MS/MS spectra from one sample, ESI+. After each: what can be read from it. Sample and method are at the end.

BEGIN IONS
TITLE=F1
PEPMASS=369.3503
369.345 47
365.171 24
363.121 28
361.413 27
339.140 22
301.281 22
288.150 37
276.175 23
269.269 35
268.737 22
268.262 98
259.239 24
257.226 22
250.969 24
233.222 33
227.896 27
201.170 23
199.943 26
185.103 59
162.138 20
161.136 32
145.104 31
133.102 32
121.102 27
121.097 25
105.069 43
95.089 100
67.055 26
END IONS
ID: Tentative composition C27H45+. This spectrum alone may not be enough to confirm it. Much of the strong signal is not assigned to this ion. Observed at 28.7 min. CE 15.

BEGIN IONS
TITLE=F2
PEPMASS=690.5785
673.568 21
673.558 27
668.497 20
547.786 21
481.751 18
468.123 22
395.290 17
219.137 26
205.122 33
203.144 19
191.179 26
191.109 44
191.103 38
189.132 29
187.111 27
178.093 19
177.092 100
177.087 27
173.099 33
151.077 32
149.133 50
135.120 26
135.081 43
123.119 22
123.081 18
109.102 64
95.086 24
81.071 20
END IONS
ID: By mass alone: 149.133 C11H17+, 109.102 C8H13+, 95.086 C7H11+, 81.071 C6H9+. No confident formula. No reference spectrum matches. Observed at 28.7 min. CE 15.

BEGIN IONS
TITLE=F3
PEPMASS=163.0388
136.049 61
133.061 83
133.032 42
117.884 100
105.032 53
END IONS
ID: The ion is C9H7O3+. This scan alone may not settle the call. Much of the strong signal is not assigned to this ion. Observed at 28.8 min. CE 15.

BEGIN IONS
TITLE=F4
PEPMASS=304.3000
304.301 55 C21H38N+ (precursor)
272.117 10
260.888 29
222.102 16
212.245 35
212.236 100 C14H30N+
189.055 42
182.947 10
131.062 9
92.057 16
91.055 83 C7H7+
END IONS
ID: [M]+ of C21H38N; probably Benzododecinium, CCCCCCCCCCCC[N+](C)(C)Cc1ccccc1 or a near isomer. This scan alone may not settle the call. Confidence 0.72. Observed at 28.8 min. CE 15.
Structure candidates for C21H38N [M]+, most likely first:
Benzododecinium, CCCCCCCCCCCC[N+](C)(C)Cc1ccccc1 (0.36)
something else (0.64)

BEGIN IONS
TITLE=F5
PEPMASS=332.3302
332.330 75 C23H42N+ (precursor)
315.843 10
307.701 16
299.708 7
292.249 10
289.003 9
286.970 9
278.972 7
253.754 10
245.157 8
242.282 6 C16H36N+
241.270 21
241.087 14
240.269 100 C16H34N+
184.961 11
180.003 20
179.076 11
174.794 8
169.131 6
162.027 8
157.088 7
151.141 6
141.946 9
122.973 15
116.135 8
94.086 6
91.055 56 C7H7+
70.015 9
END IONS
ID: Tentatively Benzyl-dimethyl-tetradecylammonium, CCCCCCCCCCCCCC[N+](C)(C)Cc1ccccc1 or a related isomer (C23H42N, [M]+). Confidence 0.62. Observed at 28.8 min. CE 15.
Structure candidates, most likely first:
Benzyl-dimethyl-tetradecylammonium, CCCCCCCCCCCCCC[N+](C)(C)Cc1ccccc1 as [M]+ (0.62)
N-benzylhexadecan-1-amine, CCCCCCCCCCCCCCCCNCc1ccccc1 as [M+H]+ (0.07)
Piptamine(antibiotic), CCCCCCCCCCCCCCCN(C)Cc1ccccc1 as [M+H]+ (0.07)
something else (0.24)

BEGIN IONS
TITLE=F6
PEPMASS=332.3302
332.331 100 C23H42N+ (precursor)
329.910 12
326.960 4
278.158 6
274.080 4
259.145 3
242.277 4
241.270 19
240.270 95 C16H34N+
237.002 4
213.976 7
201.111 5
175.113 3
168.856 4
165.873 3
150.067 8
150.008 3
92.059 7
91.055 43 C7H7+
73.036 3
END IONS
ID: Tentatively Benzyl-dimethyl-tetradecylammonium, CCCCCCCCCCCCCC[N+](C)(C)Cc1ccccc1 or a related isomer (C23H42N, [M]+). Class: Benzene and substituted derivatives. This scan alone may not settle the call. Confidence 0.58. Observed at 28.8 min. CE 15.
Structure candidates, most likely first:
Benzyl-dimethyl-tetradecylammonium, CCCCCCCCCCCCCC[N+](C)(C)Cc1ccccc1 as [M]+ (0.58)
N-benzylhexadecan-1-amine, CCCCCCCCCCCCCCCCNCc1ccccc1 as [M+H]+ (0.07)
Piptamine(antibiotic), CCCCCCCCCCCCCCCN(C)Cc1ccccc1 as [M+H]+ (0.07)
something else (0.28)

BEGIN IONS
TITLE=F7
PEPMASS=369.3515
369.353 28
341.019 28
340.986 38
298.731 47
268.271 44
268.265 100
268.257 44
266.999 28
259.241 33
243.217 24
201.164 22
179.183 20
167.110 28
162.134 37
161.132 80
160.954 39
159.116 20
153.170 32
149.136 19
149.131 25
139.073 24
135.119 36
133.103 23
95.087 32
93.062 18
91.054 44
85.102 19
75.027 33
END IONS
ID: By mass alone: 95.087 C7H11+, 85.102 C6H13+. No confident formula. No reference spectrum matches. Observed at 28.8 min. CE 15.

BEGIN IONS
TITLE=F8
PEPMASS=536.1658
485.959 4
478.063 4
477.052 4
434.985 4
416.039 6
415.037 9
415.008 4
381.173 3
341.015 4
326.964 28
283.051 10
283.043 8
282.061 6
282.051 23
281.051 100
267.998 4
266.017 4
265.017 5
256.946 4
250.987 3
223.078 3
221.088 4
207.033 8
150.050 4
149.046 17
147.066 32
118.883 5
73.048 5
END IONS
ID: Reads as siloxane background ion. Confidence 0.95. Observed at 28.8 min. CE 15.

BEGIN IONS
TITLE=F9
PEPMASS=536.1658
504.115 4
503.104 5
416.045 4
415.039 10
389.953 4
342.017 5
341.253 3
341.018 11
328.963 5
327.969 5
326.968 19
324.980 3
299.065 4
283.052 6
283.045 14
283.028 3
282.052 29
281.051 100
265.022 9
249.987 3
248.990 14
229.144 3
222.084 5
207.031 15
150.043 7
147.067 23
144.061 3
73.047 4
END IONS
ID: Reads as siloxane background ion. Confidence 0.95. Observed at 28.9 min. CE 15.

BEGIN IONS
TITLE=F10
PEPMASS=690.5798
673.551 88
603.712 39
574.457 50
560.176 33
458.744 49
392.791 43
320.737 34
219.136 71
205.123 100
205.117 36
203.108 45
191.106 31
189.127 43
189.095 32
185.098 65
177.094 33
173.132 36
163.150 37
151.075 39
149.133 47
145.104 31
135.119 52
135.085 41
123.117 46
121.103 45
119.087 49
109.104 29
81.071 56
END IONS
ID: Neutral losses: NH3 to 673.551. By mass alone: 149.133 C11H17+, 123.117 C9H15+, 81.071 C6H9+. No confident formula. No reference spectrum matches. Observed at 28.9 min. CE 15.

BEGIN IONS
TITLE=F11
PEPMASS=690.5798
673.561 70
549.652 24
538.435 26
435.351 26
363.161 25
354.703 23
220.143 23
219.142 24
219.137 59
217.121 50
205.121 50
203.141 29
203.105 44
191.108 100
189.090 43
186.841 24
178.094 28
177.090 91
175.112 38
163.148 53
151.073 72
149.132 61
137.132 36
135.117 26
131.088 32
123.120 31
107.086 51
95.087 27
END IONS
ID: By mass alone: 163.148 C12H19+, 149.132 C11H17+, 135.117 C10H15+, 107.086 C8H11+. Candidate ion formulas, none certain: C39H80NO8+ (84% of fragment height). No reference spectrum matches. Observed at 28.9 min. CE 15.

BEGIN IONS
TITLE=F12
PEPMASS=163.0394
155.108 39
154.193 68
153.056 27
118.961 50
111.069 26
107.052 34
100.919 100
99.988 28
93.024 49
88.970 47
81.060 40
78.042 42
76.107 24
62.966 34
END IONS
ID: The ion is C9H7O3+. This scan alone may not settle the call. Much of the strong signal is not assigned to this ion. Observed at 28.9 min. CE 15.

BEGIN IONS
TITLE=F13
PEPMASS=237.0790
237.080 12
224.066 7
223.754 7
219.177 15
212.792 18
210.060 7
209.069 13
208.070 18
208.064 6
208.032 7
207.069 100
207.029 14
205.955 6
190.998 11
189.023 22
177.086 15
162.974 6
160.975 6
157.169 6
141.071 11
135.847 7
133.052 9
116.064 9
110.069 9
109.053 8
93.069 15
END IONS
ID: Neutral losses: CH2O to 207.069. Candidate ion formulas, none certain: C10H13N4OS+ (46% of fragment height). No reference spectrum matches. Observed at 28.9 min. CE 15.

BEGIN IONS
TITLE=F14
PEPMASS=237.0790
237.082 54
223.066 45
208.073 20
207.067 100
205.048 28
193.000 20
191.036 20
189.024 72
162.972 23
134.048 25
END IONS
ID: Neutral losses: CH2O to 207.067, C2H6O to 191.036. Candidate ion formulas, none certain: C10H13N4OS+ (65% of fragment height). Top candidate: [M+H]+ of C10H12N4OS. Under C10H13N4OS+: peaks explained: 223.066 C9H11N4OS+, 207.067 C9H11N4S+, 191.036 C8H7N4S+. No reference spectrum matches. Observed at 28.9 min. CE 15.

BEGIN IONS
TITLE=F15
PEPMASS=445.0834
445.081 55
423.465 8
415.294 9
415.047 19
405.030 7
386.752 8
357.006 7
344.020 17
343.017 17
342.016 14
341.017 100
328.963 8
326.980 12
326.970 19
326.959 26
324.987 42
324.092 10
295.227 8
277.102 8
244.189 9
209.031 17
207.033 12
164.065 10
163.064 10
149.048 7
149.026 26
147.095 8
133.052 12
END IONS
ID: No confident formula. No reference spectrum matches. Observed at 29.0 min. CE 15.

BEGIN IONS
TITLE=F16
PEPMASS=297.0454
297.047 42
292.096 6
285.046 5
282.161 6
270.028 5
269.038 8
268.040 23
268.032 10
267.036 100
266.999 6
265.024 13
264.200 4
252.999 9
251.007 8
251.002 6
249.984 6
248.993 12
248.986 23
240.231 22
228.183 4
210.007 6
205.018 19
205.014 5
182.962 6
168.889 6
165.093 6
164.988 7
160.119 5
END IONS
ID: Neutral losses: CH2O to 267.036. Candidate ion formulas, none certain: C12H14N2O3PS+ (57% of fragment height); C13H14ClN2O2S+ (57% of fragment height). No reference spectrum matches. Observed at 29.0 min. CE 15.

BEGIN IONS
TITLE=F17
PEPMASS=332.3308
332.330 100 C23H42N+ (precursor)
322.779 3
318.249 3
291.205 2
286.853 4
271.849 4
268.986 2
268.020 5
258.905 3
255.012 5
243.915 5
241.273 13
240.269 38 C16H34N+
238.908 2
208.842 3
206.010 3
205.121 5
204.110 2
196.927 3
189.113 5
145.107 3
135.079 5
100.009 2
92.059 4
91.055 28 C7H7+
END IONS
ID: Tentatively Benzyl-dimethyl-tetradecylammonium, CCCCCCCCCCCCCC[N+](C)(C)Cc1ccccc1 or a related isomer (C23H42N, [M]+). Class: Benzene and substituted derivatives. This scan alone may not settle the call. Confidence 0.58. Observed at 29.0 min. CE 15.
Structure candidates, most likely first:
Benzyl-dimethyl-tetradecylammonium, CCCCCCCCCCCCCC[N+](C)(C)Cc1ccccc1 as [M]+ (0.58)
Piptamine(antibiotic), CCCCCCCCCCCCCCCN(C)Cc1ccccc1 as [M+H]+ (0.04)
N-benzylhexadecan-1-amine, CCCCCCCCCCCCCCCCNCc1ccccc1 as [M+H]+ (0.03)
something else (0.35)

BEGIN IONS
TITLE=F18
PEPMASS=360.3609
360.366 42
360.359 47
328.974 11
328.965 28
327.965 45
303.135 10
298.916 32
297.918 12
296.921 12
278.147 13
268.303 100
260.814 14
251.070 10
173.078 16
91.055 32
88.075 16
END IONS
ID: Tentative composition C25H46N+. Much of the strong signal is not assigned to this ion. Observed at 29.0 min. CE 15.

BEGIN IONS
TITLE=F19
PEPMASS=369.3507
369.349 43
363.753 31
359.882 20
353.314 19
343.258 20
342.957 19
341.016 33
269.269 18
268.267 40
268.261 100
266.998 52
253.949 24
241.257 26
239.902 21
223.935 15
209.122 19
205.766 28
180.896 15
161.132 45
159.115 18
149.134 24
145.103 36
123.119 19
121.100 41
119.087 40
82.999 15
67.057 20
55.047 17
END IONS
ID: Tentative composition C27H45+. This spectrum alone may not be enough to confirm it. Much of the strong signal is not assigned to this ion. Observed at 29.0 min. CE 15.

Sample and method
Acquired on: Waters SYNAPT G2-S
